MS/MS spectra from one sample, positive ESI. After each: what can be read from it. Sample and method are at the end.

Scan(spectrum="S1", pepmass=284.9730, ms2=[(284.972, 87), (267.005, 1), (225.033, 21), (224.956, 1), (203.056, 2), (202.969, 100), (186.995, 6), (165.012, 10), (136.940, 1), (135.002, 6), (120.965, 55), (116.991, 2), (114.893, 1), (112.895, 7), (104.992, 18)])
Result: Reads as inorganic or metal-containing ion. Elutes at 24 s.

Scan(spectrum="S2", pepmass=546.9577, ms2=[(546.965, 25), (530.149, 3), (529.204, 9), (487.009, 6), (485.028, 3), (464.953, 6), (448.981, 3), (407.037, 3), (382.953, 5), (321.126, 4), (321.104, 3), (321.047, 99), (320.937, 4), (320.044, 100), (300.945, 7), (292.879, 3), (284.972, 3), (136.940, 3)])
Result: Reads as inorganic or metal-containing ion. This scan alone may not settle the call. Elutes at 29 s.

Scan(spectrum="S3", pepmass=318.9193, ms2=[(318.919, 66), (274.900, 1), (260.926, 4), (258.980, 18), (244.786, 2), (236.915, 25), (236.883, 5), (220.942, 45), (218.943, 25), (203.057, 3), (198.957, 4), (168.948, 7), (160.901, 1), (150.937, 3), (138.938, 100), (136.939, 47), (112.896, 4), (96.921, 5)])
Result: Reads as inorganic or metal-containing ion. Elutes at 25 s.

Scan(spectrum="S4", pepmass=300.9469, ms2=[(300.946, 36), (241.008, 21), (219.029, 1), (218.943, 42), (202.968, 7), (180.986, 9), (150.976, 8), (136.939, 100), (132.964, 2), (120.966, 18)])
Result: Reads as inorganic or metal-containing ion. Elutes at 24 s.

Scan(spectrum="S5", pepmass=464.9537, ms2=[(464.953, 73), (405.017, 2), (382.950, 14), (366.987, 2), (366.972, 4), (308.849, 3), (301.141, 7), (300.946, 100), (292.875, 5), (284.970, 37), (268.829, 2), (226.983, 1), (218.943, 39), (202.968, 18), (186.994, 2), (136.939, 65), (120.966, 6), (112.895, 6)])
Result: Reads as inorganic or metal-containing ion. Elutes at 26 s.

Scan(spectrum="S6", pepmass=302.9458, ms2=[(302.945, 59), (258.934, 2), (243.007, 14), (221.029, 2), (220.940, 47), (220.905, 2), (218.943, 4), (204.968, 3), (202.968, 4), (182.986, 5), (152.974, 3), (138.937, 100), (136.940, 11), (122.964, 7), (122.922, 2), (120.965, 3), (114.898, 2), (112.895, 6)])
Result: Reads as inorganic or metal-containing ion. Elutes at 25 s.

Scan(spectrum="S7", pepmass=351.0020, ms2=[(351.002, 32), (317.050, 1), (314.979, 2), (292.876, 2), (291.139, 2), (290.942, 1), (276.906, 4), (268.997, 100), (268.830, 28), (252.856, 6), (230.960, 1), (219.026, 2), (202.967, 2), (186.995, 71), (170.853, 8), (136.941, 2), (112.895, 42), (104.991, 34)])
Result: Reads as salt cluster ion (C8H12O8Na5+). Elutes at 25 s.

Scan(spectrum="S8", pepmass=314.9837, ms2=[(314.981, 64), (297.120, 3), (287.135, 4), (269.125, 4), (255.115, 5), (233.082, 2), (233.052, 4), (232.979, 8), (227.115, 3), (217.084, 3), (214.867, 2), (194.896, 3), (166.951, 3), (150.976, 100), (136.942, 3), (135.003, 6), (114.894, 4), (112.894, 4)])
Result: Reads as inorganic or metal-containing ion. Elutes at 25 s.

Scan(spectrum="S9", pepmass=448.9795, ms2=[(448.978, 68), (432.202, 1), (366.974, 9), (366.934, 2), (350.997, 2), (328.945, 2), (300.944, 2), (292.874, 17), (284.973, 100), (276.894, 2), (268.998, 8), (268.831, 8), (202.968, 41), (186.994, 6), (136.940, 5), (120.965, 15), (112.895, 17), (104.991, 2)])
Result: Reads as inorganic or metal-containing ion. Elutes at 26 s.

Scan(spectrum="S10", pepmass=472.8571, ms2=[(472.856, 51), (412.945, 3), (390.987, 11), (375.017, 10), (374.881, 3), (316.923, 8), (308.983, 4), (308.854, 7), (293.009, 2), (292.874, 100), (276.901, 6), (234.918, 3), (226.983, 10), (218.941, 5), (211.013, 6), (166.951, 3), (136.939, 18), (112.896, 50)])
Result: Reads as inorganic or metal-containing ion. Elutes at 26 s.

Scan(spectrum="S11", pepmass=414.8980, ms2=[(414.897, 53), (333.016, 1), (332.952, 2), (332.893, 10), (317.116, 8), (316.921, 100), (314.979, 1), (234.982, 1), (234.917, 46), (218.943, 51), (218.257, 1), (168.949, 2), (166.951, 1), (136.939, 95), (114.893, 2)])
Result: Reads as inorganic or metal-containing ion. Elutes at 25 s.

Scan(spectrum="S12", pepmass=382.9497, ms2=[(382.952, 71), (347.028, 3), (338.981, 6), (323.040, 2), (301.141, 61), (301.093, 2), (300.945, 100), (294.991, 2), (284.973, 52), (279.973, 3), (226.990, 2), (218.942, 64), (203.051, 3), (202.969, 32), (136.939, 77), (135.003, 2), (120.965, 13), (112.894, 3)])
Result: Reads as inorganic or metal-containing ion. Elutes at 28 s.

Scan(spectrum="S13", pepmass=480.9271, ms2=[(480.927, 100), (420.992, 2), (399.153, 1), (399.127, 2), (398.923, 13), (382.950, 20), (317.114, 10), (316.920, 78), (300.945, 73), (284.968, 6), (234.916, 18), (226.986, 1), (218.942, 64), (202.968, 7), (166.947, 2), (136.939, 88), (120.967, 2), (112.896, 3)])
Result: Reads as inorganic or metal-containing ion. Elutes at 26 s.

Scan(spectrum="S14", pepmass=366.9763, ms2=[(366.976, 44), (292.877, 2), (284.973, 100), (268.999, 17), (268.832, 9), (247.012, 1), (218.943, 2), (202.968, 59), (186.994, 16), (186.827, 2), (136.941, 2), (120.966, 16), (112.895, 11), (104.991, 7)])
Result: Reads as inorganic or metal-containing ion. Elutes at 25 s.

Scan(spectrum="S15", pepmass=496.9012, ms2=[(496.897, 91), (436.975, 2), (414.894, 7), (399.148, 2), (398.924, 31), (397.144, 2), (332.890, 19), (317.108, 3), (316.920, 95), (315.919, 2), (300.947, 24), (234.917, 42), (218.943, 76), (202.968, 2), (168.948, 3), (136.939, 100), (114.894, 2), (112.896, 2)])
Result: Reads as inorganic or metal-containing ion. Elutes at 26 s.

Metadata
Organism: Mus musculus
This injection: time: 24 weeks of age; material: plasma; treatment: high-fat diet plus streptozotocin; strain: C57BL/6
Study: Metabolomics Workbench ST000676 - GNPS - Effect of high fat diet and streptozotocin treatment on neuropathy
